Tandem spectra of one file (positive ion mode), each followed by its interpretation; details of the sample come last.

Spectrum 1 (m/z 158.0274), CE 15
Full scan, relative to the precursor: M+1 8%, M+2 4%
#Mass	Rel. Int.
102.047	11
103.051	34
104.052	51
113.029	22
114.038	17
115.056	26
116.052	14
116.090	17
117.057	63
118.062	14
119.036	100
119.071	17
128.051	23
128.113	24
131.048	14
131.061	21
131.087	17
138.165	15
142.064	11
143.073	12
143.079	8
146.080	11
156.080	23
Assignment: The ion is C6H8NO2S+. A better scan would help confirm this. Much of the strong signal is not assigned to this ion. tR 115 s.

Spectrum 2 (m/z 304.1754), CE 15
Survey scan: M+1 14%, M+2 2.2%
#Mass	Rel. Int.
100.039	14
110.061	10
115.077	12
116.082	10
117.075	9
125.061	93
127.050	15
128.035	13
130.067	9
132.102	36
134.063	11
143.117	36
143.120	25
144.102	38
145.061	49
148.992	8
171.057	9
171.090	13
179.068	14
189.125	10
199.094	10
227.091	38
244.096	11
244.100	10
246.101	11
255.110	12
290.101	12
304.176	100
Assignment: Tentatively the lipid CAR 7:1;O2 (C14H25NO6, [M+H]+). A better scan would help confirm this. Estimated probability 0.57. tR 118 s.
Peaks: 304.176: C14H26NO6+ precursor | 227.091: C11H15O5+ (C3H11NO lost) | 144.102: C7H14NO2+ | 132.102: C6H14NO2+ | 128.035: C5H6NO3+ | 125.061: C7H9O2+ | 110.061: C6H8NO+ | 100.039: C4H6NO2+

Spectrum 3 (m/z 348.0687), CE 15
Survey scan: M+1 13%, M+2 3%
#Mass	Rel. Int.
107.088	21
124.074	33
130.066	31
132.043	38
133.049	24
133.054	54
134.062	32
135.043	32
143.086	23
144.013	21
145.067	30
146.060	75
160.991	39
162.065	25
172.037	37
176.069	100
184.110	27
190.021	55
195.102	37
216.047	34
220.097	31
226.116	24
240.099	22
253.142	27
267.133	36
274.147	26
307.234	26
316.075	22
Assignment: Likely formula C14H15NO8 ([M+Na]+, ion C14H15NNaO8+). Class: Organooxygen compounds. A better scan would help confirm this. Estimated probability 0.72. tR 119 s.
Peaks: 220.097: C12H14NO3+ | 216.047: C6H11NNaO6+ | 195.102: C11H15O3+ | 172.037: C8H7NNaO2+ | 146.060: C9H8NO+ | 144.013: CH6NO7+ | 143.086: C11H11+ | 133.049: C5H9O4+ | 132.043: C6H7NNaO+ | 130.066: C9H8N+

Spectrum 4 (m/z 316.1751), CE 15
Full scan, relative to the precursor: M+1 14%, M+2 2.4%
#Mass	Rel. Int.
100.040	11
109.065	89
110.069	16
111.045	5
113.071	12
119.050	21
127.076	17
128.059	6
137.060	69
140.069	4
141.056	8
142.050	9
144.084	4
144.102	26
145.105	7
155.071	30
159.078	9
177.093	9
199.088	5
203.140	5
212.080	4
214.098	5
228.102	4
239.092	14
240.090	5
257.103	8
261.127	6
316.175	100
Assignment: Ion formula probably C15H26NO6+. Estimated probability 0.81. tR 121 s.
Peaks: 316.175: C15H26NO6+ precursor | 257.103: C12H17O6+ (C3H9N lost) | 239.092: C12H15O5+ (C3H11NO lost) | 228.102: C14H14NO2+ (CH12O4 lost) | 155.071: C8H11O3+ | 144.102: C7H14NO2+ | 142.050: C6H8NO3+ | 141.056: C7H9O3+ | 137.060: C8H9O2+ | 127.076: C7H11O2+ | 119.050: C8H7O+ | 111.045: C6H7O2+ | 109.065: C7H9O+ | 100.040: C4H6NO2+

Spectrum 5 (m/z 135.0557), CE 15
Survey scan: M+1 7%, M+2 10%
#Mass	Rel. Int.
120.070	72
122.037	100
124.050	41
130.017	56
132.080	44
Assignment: The ion is C7H7N2O+. A better scan would help confirm this. Much of the strong signal is not assigned to this ion. tR 126 s.

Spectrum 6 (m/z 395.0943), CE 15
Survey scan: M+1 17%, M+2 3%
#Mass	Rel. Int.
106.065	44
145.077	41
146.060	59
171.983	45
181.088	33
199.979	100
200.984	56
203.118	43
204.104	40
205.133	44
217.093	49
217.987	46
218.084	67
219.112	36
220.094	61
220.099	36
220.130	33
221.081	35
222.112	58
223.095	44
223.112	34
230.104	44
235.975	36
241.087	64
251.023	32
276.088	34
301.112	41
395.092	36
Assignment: Ion formula probably C16H20NaO10+. A better scan would help confirm this. Much of the strong signal is not assigned to this ion. tR 127 s.

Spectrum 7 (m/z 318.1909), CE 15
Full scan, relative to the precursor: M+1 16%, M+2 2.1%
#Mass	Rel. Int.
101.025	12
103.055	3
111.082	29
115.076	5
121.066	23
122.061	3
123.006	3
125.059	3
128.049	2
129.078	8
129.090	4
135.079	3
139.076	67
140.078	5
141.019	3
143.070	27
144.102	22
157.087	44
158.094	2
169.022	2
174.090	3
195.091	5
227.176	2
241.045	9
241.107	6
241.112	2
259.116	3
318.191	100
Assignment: Likely the lipid CAR 8:1;O2 (C15H27NO6, [M+H]+). Estimated probability 0.76. tR 129 s.
Peaks: 318.191: C15H28NO6+ precursor | 259.116: C12H19O6+ (C3H9N lost) | 241.107: C12H17O5+ (C3H11NO lost) | 157.087: C8H13O3+ | 144.102: C7H14NO2+ | 143.070: C7H11O3+ | 141.019: C6H5O4+ | 139.076: C8H11O2+ | 121.066: C8H9O+ | 115.076: C6H11O2+ | 111.082: C7H11O+ | 103.055: C8H7+

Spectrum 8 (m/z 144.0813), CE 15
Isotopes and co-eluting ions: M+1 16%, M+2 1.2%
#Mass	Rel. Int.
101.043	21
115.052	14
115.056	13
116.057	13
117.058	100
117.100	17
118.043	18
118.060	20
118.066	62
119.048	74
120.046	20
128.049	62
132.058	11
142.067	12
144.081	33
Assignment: Ion formula probably C10H10N+. A better scan would help confirm this. tR 131 s.

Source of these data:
Mass spectrometer: Waters SYNAPT G2-S
